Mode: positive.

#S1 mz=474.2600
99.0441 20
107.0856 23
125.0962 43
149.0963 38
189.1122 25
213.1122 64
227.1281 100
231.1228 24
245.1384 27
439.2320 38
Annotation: Tentative composition C21H42NNaO7P+. The call may need more than this one scan. (p = 0.67). tR 3.1 min.
Peak assignments: 99.0441: C5H7O2+; 107.0856: C8H11+; 149.0963: C10H13O+; 189.1122: C9H17O4+; 213.1122: C11H17O4+; 227.1281: C12H19O4+

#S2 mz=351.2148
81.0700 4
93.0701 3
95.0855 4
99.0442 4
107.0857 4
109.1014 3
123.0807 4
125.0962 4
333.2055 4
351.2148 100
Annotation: Ion C20H31O5+, likely [M+H]+ of C20H30O5; structure open. This scan alone may not settle the call. (p = 0.79). tR 3.1 min.
Peak assignments: 81.0700: C6H9+; 93.0701: C7H9+; 95.0855: C7H11+; 99.0442: C5H7O2+; 107.0857: C8H11+; 109.1014: C8H13+; 333.2055: C20H29O4+; 351.2148: C20H31O5+ (precursor)

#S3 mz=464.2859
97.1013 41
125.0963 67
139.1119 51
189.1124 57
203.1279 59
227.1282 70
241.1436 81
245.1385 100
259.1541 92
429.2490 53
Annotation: Tentative composition C22H42NO9+. tR 3.1 min.
Peak assignments: 97.1013: C7H13+; 139.1119: C9H15O+; 189.1124: C9H17O4+; 203.1279: C10H19O4+; 227.1282: C12H19O4+; 241.1436: C13H21O4+; 245.1385: C12H21O5+; 259.1541: C13H23O5+; 429.2490: C22H37O8+

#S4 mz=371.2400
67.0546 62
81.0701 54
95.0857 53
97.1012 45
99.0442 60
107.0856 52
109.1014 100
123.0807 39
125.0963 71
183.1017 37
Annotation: Tentative composition C20H35O6+. This ion alone may not settle the call. (p = 0.75). tR 3.1 min.
Peak assignments: 67.0546: C5H7+; 81.0701: C6H9+; 95.0857: C7H11+; 97.1012: C7H13+; 99.0442: C5H7O2+; 107.0856: C8H11+; 109.1014: C8H13+; 183.1017: C10H15O3+

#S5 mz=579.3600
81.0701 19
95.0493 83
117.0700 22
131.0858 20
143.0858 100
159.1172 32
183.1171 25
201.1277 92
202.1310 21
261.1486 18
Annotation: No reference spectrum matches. Formula: undetermined. Low-mass fragments fit 159.1172 C12H15+, 143.0858 C11H11+, 131.0858 C10H11+, 117.0700 C9H9+, 81.0701 C6H9+. tR 3.2 min.

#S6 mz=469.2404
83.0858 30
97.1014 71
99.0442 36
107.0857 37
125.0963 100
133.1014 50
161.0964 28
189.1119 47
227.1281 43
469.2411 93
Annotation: Tentative composition C24H37O9+. (p = 0.57). tR 3.2 min.
Peak assignments: 83.0858: C6H11+; 97.1014: C7H13+; 99.0442: C5H7O2+; 107.0857: C8H11+; 133.1014: C10H13+; 161.0964: C11H13O+; 189.1119: C9H17O4+; 227.1281: C12H19O4+; 469.2411: C24H37O9+ (precursor)

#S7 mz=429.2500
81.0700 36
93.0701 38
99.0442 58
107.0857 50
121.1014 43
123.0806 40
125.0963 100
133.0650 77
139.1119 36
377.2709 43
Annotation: Ion formula C22H37O8+; adduct and structure open. This scan alone may not settle the call. (p = 0.94). tR 3.2 min.
Peak assignments: 81.0700: C6H9+; 93.0701: C7H9+; 99.0442: C5H7O2+; 107.0857: C8H11+; 133.0650: C9H9O+; 139.1119: C9H15O+

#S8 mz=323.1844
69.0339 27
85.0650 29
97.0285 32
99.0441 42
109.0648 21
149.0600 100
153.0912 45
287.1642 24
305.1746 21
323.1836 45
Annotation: Ion formula C18H27O5+; adduct and structure open. This scan alone may not settle the call. (p = 0.91). tR 3.2 min.
Peak assignments: 69.0339: C4H5O+; 85.0650: C5H9O+; 97.0285: C5H5O2+; 99.0441: C5H7O2+; 109.0648: C7H9O+; 149.0600: C9H9O2+; 153.0912: C9H13O2+; 287.1642: C18H23O3+; 305.1746: C18H25O4+; 323.1836: C18H27O5+ (precursor)

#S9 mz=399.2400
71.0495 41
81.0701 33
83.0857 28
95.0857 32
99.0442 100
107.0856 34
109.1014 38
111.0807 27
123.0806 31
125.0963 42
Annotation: Tentative composition C21H35O7+. (p = 0.74). tR 3.2 min.
Peak assignments: 71.0495: C4H7O+; 81.0701: C6H9+; 83.0857: C6H11+; 95.0857: C7H11+; 99.0442: C5H7O2+; 107.0856: C8H11+; 109.1014: C8H13+; 111.0807: C7H11O+

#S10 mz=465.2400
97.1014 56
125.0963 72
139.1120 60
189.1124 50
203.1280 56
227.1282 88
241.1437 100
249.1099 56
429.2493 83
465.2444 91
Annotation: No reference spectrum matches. Formula: undetermined. Low-mass fragments fit 97.1014 C7H13+. tR 3.2 min.

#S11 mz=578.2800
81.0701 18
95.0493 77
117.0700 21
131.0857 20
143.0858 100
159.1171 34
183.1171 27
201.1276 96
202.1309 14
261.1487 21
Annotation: Ion C26H44NO13+, likely [M+NH4]+ of C26H40O13; structure open. (p = 0.88). tR 3.2 min.
Peak assignments: 81.0701: C6H9+; 95.0493: C6H7O+; 117.0700: C9H9+; 131.0857: C10H11+; 143.0858: C11H11+; 159.1171: C12H15+; 183.1171: C14H15+; 201.1276: C14H17O+; 261.1487: C16H21O3+

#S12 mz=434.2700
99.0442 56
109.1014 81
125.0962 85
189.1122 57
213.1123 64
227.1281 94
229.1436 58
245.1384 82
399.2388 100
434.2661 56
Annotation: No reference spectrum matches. Formula: undetermined. Low-mass fragments fit 109.1014 C8H13+. tR 3.2 min.

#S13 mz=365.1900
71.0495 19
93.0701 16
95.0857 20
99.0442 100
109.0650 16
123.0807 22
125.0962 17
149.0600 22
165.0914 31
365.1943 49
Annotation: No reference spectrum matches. Ranked ion formulas (unconfirmed): C19H29N2O3S+ (score 0.09, explains 100%). Low-mass fragments fit 95.0857 C7H11+, 93.0701 C7H9+. tR 3.2 min.

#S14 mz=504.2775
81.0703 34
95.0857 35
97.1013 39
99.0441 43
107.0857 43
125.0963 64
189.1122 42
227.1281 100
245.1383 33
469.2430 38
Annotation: Ion C24H42NO10+, likely [M+NH4]+ of C24H38O10; structure open. This scan alone may not settle the call. (p = 0.73). tR 3.2 min.
Peak assignments: 81.0703: C6H9+; 95.0857: C7H11+; 97.1013: C7H13+; 99.0441: C5H7O2+; 107.0857: C8H11+; 189.1122: C9H17O4+; 227.1281: C12H19O4+; 245.1383: C12H21O5+; 469.2430: C24H37O9+

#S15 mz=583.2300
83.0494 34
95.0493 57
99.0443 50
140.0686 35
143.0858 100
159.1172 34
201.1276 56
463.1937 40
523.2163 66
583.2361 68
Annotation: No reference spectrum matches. Formula: undetermined. Low-mass fragments fit 159.1172 C12H15+, 143.0858 C11H11+. tR 3.2 min.

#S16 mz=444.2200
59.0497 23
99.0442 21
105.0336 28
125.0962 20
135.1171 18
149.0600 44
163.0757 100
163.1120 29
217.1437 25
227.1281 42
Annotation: Ion C21H34NO9+, likely [M+NH4]+ of C21H30O9; structure open. This scan alone may not settle the call. (p = 0.71). tR 3.2 min.
Peak assignments: 59.0497: C3H7O+; 99.0442: C5H7O2+; 105.0336: C7H5O+; 135.1171: C10H15+; 149.0600: C9H9O2+; 163.0757: C10H11O2+; 163.1120: C11H15O+; 217.1437: C11H21O4+; 227.1281: C12H19O4+

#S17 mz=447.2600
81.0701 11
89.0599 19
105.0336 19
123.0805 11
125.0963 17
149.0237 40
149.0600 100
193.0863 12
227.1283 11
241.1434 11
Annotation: Tentative composition C22H39O9+. This ion alone may not settle the call. (p = 0.60). tR 3.2 min.
Peak assignments: 81.0701: C6H9+; 89.0599: C4H9O2+; 105.0336: C7H5O+; 149.0237: C8H5O3+; 149.0600: C9H9O2+; 193.0863: C11H13O3+; 227.1283: C12H19O4+; 241.1434: C13H21O4+

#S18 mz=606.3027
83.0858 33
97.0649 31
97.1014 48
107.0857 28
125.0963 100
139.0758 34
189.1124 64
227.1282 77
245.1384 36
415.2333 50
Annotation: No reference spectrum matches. Ranked ion formulas (unconfirmed): C28H49NO11P+ (score 0.19, explains 100%). Low-mass fragments fit 107.0857 C8H11+, 97.1014 C7H13+, 83.0858 C6H11+. tR 3.2 min.

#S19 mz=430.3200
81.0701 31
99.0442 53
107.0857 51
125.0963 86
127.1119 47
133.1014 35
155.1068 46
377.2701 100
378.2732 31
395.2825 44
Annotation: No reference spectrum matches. Formula: undetermined. Mass differences fit H2O + NH3 to 395.2825. Low-mass fragments fit 133.1014 C10H13+, 107.0857 C8H11+, 81.0701 C6H9+. tR 3.2 min.

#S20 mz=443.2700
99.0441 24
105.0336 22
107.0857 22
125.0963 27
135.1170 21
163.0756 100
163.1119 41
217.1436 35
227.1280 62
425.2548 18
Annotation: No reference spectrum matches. Formula: undetermined. Low-mass fragments fit 135.1170 C10H15+, 107.0857 C8H11+. tR 3.2 min.

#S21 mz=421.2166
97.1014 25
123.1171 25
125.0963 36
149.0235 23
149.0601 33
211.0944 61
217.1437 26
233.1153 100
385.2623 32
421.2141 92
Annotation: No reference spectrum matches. Formula: undetermined. Low-mass fragments fit 123.1171 C9H15+, 97.1014 C7H13+. tR 3.2 min.

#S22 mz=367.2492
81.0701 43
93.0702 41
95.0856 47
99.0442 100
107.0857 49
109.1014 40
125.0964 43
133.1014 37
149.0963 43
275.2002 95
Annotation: A weak lead: MG 18:4;O, C21H34O5, [M+H]+. This scan alone may not settle the call. (p = 0.62). tR 3.2 min.
Peak assignments: 81.0701: C6H9+; 93.0702: C7H9+; 95.0856: C7H11+; 99.0442: C5H7O2+; 107.0857: C8H11+; 109.1014: C8H13+; 133.1014: C10H13+; 149.0963: C10H13O+; 275.2002: C18H27O2+

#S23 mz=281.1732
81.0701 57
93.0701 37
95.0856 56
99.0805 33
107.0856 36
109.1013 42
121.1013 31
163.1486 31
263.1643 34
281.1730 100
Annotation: Ion C14H26NaO4+, likely [M+Na]+ of C14H26O4; structure open. (p = 0.74). tR 3.2 min.
Peak assignments: 81.0701: C6H9+; 93.0701: C7H9+; 95.0856: C7H11+; 99.0805: C6H11O+; 107.0856: C8H11+; 109.1013: C8H13+; 163.1486: C12H19+; 281.1730: C14H26NaO4+ (precursor)
Structure candidates for C14H26O4 [M+Na]+, most likely first: Tetradecanedioic acid, O=C(O)CCCCCCCCCCCCC(=O)O, p=17%; something else, p=83%

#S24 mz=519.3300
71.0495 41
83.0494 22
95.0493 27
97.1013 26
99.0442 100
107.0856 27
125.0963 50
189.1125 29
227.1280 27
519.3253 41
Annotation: Tentative composition C25H47N2O9+. This ion alone may not settle the call. (p = 0.56). tR 3.2 min.
Peak assignments: 71.0495: C4H7O+; 83.0494: C5H7O+; 95.0493: C6H7O+; 97.1013: C7H13+; 99.0442: C5H7O2+; 107.0856: C8H11+; 189.1125: C9H17O4+; 227.1280: C12H19O4+; 519.3253: C25H47N2O9+ (precursor)

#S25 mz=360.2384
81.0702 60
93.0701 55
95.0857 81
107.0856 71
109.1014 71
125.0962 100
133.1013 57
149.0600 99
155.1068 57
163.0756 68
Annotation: Ion C18H34NO6+, likely [M+NH4]+ of C18H30O6; structure open. (p = 0.81). tR 3.2 min.
Peak assignments: 81.0702: C6H9+; 93.0701: C7H9+; 95.0857: C7H11+; 107.0856: C8H11+; 109.1014: C8H13+; 133.1013: C10H13+; 149.0600: C9H9O2+; 155.1068: C9H15O2+; 163.0756: C10H11O2+

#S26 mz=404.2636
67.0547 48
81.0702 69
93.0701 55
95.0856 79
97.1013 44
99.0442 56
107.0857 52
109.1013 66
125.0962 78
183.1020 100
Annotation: Ion C20H38NO7+, likely [M+NH4]+ of C20H34O7; structure open. (p = 0.76). tR 3.3 min.
Peak assignments: 67.0547: C5H7+; 81.0702: C6H9+; 93.0701: C7H9+; 95.0856: C7H11+; 97.1013: C7H13+; 99.0442: C5H7O2+; 107.0857: C8H11+; 109.1013: C8H13+; 183.1020: C10H15O3+

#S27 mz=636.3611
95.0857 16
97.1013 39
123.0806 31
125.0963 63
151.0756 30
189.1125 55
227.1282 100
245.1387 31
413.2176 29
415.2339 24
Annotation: Tentative composition C30H54NO13+. tR 3.3 min.
Peak assignments: 95.0857: C7H11+; 97.1013: C7H13+; 151.0756: C9H11O2+; 189.1125: C9H17O4+; 227.1282: C12H19O4+; 245.1387: C12H21O5+; 413.2176: C21H33O8+; 415.2339: C21H35O8+

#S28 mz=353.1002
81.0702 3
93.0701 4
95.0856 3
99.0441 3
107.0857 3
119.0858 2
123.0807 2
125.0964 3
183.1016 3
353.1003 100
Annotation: Ion C18H18NaO6+, likely [M+Na]+ of C18H18O6; structure open. This scan alone may not settle the call. (p = 0.72). tR 3.3 min.
Peak assignments: 81.0702: C6H9+; 93.0701: C7H9+; 95.0856: C7H11+; 99.0441: C5H7O2+; 107.0857: C8H11+; 119.0858: C9H11+; 183.1016: C10H15O3+; 353.1003: C18H18NaO6+ (precursor)

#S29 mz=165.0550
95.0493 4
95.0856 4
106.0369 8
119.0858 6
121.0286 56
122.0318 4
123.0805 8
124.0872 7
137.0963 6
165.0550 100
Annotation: Tentative composition C9H9O3+. (p = 0.67). tR 3.3 min.
Peak assignments: 95.0493: C6H7O+; 121.0286: C7H5O2+; 165.0550: C9H9O3+ (precursor)

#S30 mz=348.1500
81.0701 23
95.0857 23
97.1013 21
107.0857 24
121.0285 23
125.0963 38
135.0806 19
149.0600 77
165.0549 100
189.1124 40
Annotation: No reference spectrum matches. Formula: undetermined. Low-mass fragments fit 107.0857 C8H11+, 97.1013 C7H13+, 95.0857 C7H11+, 81.0701 C6H9+. tR 3.3 min.

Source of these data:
Sample origin: Homo sapiens
Instrument: Q Exactive
Run details: time: day 0; material: arm skin swab; method: C18 reverse phase, positive ESI, Q Exactive; extract: ethanol-water (9:1)
Keywords: SEED, untargeted metabolomics, fecal
